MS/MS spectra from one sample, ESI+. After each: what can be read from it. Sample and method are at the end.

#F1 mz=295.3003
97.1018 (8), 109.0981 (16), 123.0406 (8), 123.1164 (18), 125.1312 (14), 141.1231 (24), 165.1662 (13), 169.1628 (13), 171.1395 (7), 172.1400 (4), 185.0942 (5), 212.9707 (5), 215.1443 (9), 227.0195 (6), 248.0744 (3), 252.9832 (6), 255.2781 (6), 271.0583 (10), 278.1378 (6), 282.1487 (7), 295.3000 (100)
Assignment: No confident match or formula. Observed at 7.5 min.

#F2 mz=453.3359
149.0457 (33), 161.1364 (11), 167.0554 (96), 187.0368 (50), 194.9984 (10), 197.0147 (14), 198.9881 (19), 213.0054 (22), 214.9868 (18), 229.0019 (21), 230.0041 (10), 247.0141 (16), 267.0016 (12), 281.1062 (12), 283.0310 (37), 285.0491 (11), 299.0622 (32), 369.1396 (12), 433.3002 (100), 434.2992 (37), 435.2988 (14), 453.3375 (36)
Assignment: Likely siloxane background ion. Confidence 0.95. Observed at 7.8 min.

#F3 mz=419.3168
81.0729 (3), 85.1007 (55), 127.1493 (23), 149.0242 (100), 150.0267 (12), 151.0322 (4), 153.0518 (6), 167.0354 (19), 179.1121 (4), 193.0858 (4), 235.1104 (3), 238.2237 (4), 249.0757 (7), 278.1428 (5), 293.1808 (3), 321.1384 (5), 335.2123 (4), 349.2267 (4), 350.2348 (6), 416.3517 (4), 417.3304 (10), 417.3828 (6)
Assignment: Ion formula C26H43O4+; adduct and structure open. A better scan would help confirm this. Observed at 7.7 min.

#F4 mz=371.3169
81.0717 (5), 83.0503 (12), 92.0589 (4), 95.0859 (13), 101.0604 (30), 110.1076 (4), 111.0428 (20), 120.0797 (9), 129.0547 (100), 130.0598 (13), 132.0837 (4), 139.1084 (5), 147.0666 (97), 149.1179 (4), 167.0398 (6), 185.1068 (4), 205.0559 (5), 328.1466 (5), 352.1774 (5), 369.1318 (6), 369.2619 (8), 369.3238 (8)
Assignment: Ion formula C22H43O4+; adduct and structure open. A better scan would help confirm this. Confidence 0.95. Observed at 7.8 min.
Peak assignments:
- m/z 95.0859 C7H11+
- m/z 101.0604 C5H9O2+
- m/z 129.0547 C6H9O3+
- m/z 149.1179 C7H17O3+

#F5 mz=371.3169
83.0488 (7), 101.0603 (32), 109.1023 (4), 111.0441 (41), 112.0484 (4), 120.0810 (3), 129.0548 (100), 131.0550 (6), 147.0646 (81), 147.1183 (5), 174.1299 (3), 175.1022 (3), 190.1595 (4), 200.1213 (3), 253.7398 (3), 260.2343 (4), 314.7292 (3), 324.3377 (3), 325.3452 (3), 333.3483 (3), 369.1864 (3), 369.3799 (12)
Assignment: [M+H]+ of C22H42O4; best candidate, uncertain: Di(2-ethylhexyl) adipate, CCCCC(CC)COC(=O)CCCCC(=O)OCC(CC)CCCC. Class: Fatty Acyls. Confidence 0.68. Observed at 7.8 min.
Possible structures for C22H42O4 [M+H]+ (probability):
- 68% Di(2-ethylhexyl) adipate, CCCCC(CC)COC(=O)CCCCC(=O)OCC(CC)CCCC
- 5% bis(2,2,4-trimethylpentyl) hexanedioate, CC(C)CC(C)(C)COC(=O)CCCCC(=O)OCC(C)(C)CC(C)C
- 4% Dioctyl adipate, CCCCCCCCOC(=O)CCCCC(=O)OCCCCCCCC
- 23% other
Peak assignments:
- m/z 83.0488 C5H7O+
- m/z 101.0603 C5H9O2+
- m/z 111.0441 C6H7O2+
- m/z 129.0548 C6H9O3+
- m/z 147.0646 C6H11O4+

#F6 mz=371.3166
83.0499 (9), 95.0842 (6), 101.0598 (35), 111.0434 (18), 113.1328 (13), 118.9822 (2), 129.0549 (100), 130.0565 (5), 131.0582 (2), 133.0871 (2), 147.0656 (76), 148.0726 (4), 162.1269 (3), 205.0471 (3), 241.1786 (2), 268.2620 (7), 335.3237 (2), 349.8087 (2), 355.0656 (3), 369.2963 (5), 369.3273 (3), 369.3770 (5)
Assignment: [M+H]+ of C22H42O4; best candidate, uncertain: Di(2-ethylhexyl) adipate, CCCCC(CC)COC(=O)CCCCC(=O)OCC(CC)CCCC. Class: Fatty Acyls. Confidence 0.70. Observed at 7.8 min.
Possible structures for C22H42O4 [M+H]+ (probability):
- 70% Di(2-ethylhexyl) adipate, CCCCC(CC)COC(=O)CCCCC(=O)OCC(CC)CCCC
- 5% bis(2,2,4-trimethylpentyl) hexanedioate, CC(C)CC(C)(C)COC(=O)CCCCC(=O)OCC(C)(C)CC(C)C
- 4% Dioctyl adipate, CCCCCCCCOC(=O)CCCCC(=O)OCCCCCCCC
- 21% other
Peak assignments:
- m/z 83.0499 C5H7O+
- m/z 101.0598 C5H9O2+
- m/z 111.0434 C6H7O2+
- m/z 113.1328 C8H17+
- m/z 129.0549 C6H9O3+
- m/z 147.0656 C6H11O4+

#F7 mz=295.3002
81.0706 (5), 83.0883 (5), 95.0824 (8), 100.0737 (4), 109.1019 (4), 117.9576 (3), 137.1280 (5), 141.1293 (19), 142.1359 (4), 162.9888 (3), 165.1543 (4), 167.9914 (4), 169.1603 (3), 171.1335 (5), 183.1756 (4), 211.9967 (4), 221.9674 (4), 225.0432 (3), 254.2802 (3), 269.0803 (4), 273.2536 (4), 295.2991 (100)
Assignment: Best ion formula, uncertain: C20H39O+. Another ion of the same compound would help confirm this. Observed at 7.5 min.

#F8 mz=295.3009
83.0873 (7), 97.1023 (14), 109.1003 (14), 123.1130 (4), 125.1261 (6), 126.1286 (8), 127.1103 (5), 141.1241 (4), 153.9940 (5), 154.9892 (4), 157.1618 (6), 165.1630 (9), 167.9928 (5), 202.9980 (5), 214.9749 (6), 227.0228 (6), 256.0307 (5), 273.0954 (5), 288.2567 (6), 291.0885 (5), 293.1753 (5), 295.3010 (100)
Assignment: No confident match or formula. Observed at 7.5 min.

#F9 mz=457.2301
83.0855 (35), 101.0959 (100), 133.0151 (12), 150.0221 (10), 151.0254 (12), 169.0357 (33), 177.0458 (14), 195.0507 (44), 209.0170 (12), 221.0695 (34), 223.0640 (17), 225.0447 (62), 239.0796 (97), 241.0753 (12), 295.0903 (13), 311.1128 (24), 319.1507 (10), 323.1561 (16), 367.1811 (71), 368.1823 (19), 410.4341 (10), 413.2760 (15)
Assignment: Unknown. Observed at 7.4 min.

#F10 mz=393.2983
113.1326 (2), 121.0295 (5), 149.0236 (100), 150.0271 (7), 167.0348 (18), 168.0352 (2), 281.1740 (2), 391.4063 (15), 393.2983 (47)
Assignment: Best ion formula, uncertain: C24H41O4+. A better scan would help confirm this. Confidence 0.71. Observed at 7.5 min.
Peak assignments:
- m/z 149.0236 C8H5O3+
- m/z 393.2983 precursor

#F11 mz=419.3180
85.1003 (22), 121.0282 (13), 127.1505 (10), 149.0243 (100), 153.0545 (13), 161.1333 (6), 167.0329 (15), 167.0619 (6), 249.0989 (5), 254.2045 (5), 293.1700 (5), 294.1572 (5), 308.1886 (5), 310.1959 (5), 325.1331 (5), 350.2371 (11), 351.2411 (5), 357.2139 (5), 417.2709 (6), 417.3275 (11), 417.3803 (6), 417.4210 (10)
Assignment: Best ion formula, uncertain: C26H43O4+. Observed at 7.7 min.

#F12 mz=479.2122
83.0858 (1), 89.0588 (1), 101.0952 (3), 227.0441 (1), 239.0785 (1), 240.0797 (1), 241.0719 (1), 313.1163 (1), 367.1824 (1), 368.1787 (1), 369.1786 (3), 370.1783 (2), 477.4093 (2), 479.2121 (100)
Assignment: Unassigned. Observed at 7.5 min.

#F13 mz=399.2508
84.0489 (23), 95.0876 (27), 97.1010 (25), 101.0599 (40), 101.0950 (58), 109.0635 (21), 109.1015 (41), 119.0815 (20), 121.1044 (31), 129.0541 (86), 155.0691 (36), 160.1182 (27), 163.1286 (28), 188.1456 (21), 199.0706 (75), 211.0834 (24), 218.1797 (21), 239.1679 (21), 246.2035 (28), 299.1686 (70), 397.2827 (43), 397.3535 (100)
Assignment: Best ion formula, uncertain: C18H40O7P+. Observed at 7.8 min.

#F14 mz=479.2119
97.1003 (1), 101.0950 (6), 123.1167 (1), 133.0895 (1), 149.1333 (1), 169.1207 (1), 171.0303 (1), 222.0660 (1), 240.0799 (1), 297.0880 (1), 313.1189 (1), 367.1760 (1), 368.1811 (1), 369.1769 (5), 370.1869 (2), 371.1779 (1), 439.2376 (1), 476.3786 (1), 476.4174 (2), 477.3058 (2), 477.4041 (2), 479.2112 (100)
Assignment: No annotation. Observed at 7.5 min.

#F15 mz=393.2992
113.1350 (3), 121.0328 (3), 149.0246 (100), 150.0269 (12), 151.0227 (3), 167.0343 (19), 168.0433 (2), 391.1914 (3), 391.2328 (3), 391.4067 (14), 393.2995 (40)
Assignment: Best ion formula, uncertain: C24H41O4+. A better scan would help confirm this. Observed at 7.5 min.

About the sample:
Mass spectrometer: maXis
Run type: blank
Study: AMG 500 09202016
